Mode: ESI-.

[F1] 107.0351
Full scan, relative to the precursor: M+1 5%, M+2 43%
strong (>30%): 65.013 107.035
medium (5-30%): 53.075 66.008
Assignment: Ion formula probably C3H7O4-. Much of the strong signal is not assigned to this ion. It comes off at 8.1 min.

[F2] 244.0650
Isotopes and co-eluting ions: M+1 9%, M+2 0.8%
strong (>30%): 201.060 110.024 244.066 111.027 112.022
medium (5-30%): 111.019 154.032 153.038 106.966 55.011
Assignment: Losses from the precursor: HNCO to 201.060, C5H8O4 to 112.022. No confident formula. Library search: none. It comes off at 6.6 min.

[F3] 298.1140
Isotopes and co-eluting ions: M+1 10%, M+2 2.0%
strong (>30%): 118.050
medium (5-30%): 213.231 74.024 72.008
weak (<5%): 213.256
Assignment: The ion is C10H20NO9-. A better scan would help confirm this. It comes off at 10.8 min.

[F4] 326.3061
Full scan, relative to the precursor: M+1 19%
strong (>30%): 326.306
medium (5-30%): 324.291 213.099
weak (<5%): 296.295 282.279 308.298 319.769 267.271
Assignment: The ion is C20H40NO2-. It comes off at 2.7 min.

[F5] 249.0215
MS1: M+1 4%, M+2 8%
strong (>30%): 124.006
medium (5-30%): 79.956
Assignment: Ion formula probably C4H13N2O6S2-. It comes off at 11.2 min.

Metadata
Sample origin: Mus musculus
Instrument: Thermo Q Exactive HF hybrid Orbitrap
This injection: material: Retina; health: hyperglycemia-associated retinopathy (phase I ROP model); treatment: streptozotocin 50 mg/kg/day i.p. P1-P9; method: HILIC; SeQuant ZIC-pHILIC (150 x 2.1mm, 5um); extract: 80% methanol; time: postnatal day 10; strain: C57BL/6J
Dataset: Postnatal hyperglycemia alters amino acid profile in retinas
